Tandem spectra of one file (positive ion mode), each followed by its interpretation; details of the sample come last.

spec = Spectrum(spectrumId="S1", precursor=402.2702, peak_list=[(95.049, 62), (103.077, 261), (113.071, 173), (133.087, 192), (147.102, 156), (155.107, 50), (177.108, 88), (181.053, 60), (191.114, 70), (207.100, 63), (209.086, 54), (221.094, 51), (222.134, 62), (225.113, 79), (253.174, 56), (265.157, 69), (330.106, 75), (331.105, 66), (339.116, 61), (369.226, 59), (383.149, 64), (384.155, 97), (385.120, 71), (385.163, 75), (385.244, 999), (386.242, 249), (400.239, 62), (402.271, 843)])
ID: Ion formula C17H40NO9+; adduct and structure open. This scan alone may not settle the call. Confidence 0.96. RT = 2.9 min.
Annotated peaks: 402.271 C17H40NO9+ precursor; 386.242 C16H36NO9+; 385.244 C17H37O9+; 155.107 C9H15O2+; 147.102 C7H15O3+; 133.087 C6H13O3+; 103.077 C5H11O2+; 95.049 C6H7O+

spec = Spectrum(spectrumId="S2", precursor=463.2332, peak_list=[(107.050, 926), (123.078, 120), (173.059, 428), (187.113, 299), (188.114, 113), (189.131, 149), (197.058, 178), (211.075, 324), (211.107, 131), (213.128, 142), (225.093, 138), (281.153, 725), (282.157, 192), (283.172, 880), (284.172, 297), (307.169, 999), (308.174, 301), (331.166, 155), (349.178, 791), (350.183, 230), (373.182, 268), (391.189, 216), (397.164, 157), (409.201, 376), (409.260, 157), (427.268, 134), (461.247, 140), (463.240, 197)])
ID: Ion formula C25H35O8+; adduct and structure open. Confidence 0.95. RT = 3.8 min.
Annotated peaks: 409.201 C25H29O5+; 397.164 C23H25O6+; 391.189 C25H27O4+; 373.182 C25H25O3+; 283.172 C19H23O2+; 281.153 C19H21O2+; 225.093 C15H13O2+; 213.128 C15H17O+; 211.075 C14H11O2+; 187.113 C13H15O+; 173.059 C11H9O2+; 107.050 C7H7O+

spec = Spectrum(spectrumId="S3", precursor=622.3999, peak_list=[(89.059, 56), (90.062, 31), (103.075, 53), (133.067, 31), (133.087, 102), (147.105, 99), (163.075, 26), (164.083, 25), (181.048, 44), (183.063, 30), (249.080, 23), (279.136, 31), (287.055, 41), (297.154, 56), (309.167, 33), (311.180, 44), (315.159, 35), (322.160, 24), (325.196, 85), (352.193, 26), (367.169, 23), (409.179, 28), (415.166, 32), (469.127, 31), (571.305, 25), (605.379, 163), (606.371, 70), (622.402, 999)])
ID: Ion formula probably C27H60NO14+. RT = 3.4 min

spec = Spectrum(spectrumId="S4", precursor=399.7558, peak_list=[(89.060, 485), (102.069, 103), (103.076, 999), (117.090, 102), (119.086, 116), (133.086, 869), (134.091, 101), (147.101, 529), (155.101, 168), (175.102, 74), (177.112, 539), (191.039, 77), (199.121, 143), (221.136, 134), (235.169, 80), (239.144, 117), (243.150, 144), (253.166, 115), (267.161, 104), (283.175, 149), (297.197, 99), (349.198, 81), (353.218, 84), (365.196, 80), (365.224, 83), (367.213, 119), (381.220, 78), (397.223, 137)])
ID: Small ions: 119.086 C9H11+, 89.060 C4H9O2+. Commonly read as 89.060 (polyethylene glycol unit), though other structures fit. RT = 3.6 min

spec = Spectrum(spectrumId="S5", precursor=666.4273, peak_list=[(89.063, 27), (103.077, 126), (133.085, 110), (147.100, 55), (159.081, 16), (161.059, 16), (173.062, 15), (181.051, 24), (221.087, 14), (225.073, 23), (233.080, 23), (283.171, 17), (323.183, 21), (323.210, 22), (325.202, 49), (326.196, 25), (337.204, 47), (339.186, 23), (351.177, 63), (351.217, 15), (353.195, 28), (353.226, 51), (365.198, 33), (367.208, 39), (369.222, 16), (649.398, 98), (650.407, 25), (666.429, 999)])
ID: Ion formula probably C29H64NO15+. Confidence 0.75. RT = 3.4 min.
Annotated peaks: 666.429 C29H64NO15+ precursor; 649.398 C29H61O15+; 365.198 C20H29O6+; 353.226 C27H29+; 353.195 C19H29O6+; 351.217 C20H31O5+; 339.186 C21H25NO3+•; 326.196 C17H28NO5+; 325.202 C18H29O5+; 323.183 C25H23+; 283.171 C19H23O2+; 233.080 C13H13O4+; 181.051 C9H9O4+; 159.081 C11H11O+; 133.085 C6H13O3+; 103.077 C5H11O2+

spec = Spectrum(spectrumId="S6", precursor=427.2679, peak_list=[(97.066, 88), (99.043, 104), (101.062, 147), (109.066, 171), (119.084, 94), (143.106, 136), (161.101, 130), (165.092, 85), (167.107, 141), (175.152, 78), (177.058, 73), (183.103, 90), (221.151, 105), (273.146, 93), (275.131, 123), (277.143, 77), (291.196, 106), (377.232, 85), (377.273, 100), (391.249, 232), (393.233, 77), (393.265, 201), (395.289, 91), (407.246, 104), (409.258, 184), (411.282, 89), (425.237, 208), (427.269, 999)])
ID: Ion formula probably C23H39O7+. This scan alone may not settle the call. RT = 4.1 min

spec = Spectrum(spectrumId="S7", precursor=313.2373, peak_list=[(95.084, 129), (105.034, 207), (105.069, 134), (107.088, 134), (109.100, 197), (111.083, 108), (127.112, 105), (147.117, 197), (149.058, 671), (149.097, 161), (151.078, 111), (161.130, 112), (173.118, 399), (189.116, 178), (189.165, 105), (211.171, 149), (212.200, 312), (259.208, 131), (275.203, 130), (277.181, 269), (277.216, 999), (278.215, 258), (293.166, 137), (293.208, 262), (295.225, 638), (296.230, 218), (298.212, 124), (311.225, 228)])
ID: Ion formula C18H33O4+; adduct and structure open. RT = 4.4 min

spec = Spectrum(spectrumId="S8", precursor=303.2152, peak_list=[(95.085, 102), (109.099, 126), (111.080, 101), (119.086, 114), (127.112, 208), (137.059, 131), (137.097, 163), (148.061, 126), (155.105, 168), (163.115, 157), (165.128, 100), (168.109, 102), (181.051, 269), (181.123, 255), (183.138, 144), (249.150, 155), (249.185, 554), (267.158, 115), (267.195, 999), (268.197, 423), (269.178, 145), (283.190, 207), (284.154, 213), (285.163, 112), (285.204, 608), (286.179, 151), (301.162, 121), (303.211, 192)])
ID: Ion formula probably C16H31O5+. RT = 3.4 min

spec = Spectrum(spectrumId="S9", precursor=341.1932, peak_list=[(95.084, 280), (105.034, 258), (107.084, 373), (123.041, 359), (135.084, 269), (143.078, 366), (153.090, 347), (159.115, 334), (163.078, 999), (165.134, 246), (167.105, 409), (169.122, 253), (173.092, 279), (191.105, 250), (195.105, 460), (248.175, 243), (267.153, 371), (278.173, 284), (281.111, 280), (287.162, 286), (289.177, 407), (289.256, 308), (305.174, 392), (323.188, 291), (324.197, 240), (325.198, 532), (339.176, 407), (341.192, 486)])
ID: Losses from the precursor: 2 H2O to 305.174, 3 H2O to 287.162. RT = 4.4 min

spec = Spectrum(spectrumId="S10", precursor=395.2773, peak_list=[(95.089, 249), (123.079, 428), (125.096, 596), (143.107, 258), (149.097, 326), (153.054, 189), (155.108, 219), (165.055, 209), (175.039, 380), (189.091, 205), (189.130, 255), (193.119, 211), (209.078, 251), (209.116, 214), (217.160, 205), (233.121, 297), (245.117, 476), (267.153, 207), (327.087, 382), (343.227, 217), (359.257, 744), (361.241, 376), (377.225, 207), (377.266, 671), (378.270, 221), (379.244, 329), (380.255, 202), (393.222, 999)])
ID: Losses from the precursor: H2O to 377.266, 2 H2O to 359.257. RT = 4.4 min

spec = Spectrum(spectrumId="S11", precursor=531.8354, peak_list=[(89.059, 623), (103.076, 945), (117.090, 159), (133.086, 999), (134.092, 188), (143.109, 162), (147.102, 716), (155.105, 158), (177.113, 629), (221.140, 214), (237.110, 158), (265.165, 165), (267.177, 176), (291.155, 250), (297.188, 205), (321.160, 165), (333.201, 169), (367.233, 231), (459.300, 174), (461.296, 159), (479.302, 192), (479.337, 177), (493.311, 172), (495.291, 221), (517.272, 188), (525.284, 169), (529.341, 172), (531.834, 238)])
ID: Small ions: 89.059 C4H9O2+. Commonly read as 89.059 (polyethylene glycol unit), though other structures fit. RT = 3.9 min

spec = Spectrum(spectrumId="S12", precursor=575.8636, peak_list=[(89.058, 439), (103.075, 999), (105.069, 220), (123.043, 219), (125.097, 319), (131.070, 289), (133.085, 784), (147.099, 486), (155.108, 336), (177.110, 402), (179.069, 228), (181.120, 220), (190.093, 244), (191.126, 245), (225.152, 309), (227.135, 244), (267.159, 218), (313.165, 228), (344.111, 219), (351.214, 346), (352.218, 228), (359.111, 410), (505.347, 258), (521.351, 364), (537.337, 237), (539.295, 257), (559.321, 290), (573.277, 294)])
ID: Small ions: 155.108 C9H15O2+, 125.097 C8H13O+. RT = 3.9 min

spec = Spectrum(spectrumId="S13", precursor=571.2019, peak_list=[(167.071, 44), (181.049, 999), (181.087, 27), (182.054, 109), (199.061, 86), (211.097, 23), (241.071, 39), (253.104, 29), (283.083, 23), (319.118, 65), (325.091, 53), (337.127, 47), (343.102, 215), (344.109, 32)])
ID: Likely formula C26H34O14 ([M+H]+, ion C26H35O14+). Confidence 0.84. RT = 2.8 min.
Annotated peaks: 343.102 C15H19O9+; 337.127 C17H21O7+; 325.091 C15H17O8+; 319.118 C17H19O6+; 199.061 C9H11O5+; 181.049 C9H9O4+; 167.071 C9H11O3+

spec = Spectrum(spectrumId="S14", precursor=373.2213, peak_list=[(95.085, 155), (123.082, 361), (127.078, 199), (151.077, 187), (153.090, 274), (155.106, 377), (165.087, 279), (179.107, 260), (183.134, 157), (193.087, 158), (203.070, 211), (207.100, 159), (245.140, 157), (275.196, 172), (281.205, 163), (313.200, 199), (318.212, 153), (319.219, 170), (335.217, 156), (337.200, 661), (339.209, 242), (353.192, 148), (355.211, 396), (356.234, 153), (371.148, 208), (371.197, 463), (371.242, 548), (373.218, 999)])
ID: Losses from the precursor: H2O to 355.211, 2 H2O to 337.200, C2H4O2 to 313.200. Small ions: 151.077 C9H11O2+, 123.082 C8H11O+. RT = 4.1 min

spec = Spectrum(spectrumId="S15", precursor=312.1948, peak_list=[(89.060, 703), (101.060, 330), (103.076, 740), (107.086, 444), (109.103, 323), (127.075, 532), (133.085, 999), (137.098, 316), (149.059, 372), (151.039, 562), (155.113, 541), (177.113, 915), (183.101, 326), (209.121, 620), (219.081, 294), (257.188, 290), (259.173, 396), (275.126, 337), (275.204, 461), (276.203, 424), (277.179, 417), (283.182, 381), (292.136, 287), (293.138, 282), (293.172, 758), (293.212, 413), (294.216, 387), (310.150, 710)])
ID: Small ions: 107.086 C8H11+, 89.060 C4H9O2+. Commonly read as 89.060 (polyethylene glycol unit), though other structures fit. RT = 3.3 min

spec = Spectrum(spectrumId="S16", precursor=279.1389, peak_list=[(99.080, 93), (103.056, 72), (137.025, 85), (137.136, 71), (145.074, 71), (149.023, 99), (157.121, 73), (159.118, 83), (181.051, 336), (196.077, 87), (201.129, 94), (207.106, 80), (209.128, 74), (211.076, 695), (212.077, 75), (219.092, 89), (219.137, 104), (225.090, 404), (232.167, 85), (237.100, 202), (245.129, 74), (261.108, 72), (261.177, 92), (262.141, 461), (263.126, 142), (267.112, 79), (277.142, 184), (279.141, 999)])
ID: Ion formula probably C19H19O2+. This scan alone may not settle the call. RT = 3.6 min

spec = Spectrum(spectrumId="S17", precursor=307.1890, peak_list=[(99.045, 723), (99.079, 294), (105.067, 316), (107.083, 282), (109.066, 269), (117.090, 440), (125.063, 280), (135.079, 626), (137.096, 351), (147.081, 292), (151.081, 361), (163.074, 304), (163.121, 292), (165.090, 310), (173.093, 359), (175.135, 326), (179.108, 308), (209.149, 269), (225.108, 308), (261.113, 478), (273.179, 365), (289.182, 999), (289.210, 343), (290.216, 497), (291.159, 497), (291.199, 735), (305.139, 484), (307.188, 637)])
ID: Small ions: 109.066 C7H9O+, 99.045 C5H7O2+. RT = 3.9 min

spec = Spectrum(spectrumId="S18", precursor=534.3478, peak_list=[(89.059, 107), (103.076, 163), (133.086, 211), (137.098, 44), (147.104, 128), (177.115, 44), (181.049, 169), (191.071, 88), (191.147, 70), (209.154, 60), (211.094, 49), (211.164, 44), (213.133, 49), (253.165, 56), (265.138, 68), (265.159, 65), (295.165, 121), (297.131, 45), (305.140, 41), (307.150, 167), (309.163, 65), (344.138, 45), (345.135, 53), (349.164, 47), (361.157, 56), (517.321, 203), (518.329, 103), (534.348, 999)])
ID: Ion formula probably C23H52NO12+. Another ion of the same compound would help confirm this. Confidence 0.88. RT = 3.2 min.
Annotated peaks: 534.348 C23H52NO12+ precursor; 517.321 C23H49O12+; 265.159 C19H21O+; 253.165 C11H25O6+; 209.154 C13H21O2+; 191.071 C11H11O3+; 181.049 C9H9O4+; 177.115 C11H15NO+•; 133.086 C6H13O3+; 103.076 C5H11O2+; 89.059 C4H9O2+

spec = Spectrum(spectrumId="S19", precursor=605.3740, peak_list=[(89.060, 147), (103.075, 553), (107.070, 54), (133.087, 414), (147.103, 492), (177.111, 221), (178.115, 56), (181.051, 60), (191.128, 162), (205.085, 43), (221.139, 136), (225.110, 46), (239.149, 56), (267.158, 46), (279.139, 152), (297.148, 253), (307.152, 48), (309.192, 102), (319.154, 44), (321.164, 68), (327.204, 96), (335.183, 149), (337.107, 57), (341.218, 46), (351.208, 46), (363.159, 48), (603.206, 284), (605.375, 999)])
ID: Ion formula probably C27H57O14+. Confidence 0.75. RT = 3.3 min.
Possible structures for C27H56O14 [M+H]+ (probability): COCCOCCOCCOCCOCCOCCOCCOCCOCCOCCOCCOCCOCCO: 0.37; other: 0.63
Annotated peaks: 605.375 C27H57O14+ precursor; 341.218 C15H33O8+; 327.204 C14H31O8+; 319.154 C18H23O5+; 309.192 C14H29O7+; 297.148 C19H21O3+; 279.139 C19H19O2+; 267.158 C15H23O4+; 239.149 C10H23O6+; 221.139 C10H21O5+; 205.085 C12H13O3+; 191.128 C9H19O4+; 181.051 C9H9O4+; 177.111 C8H17O4+; 147.103 C7H15O3+; 133.087 C6H13O3+; 107.070 C4H11O3+; 103.075 C5H11O2+; 89.060 C4H9O2+

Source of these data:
Source given for the study: Homo sapiens
MS platform: maXis
Preparation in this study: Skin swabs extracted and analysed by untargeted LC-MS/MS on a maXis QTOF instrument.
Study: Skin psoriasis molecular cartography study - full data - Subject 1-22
Tags: Skin, Psoriasis
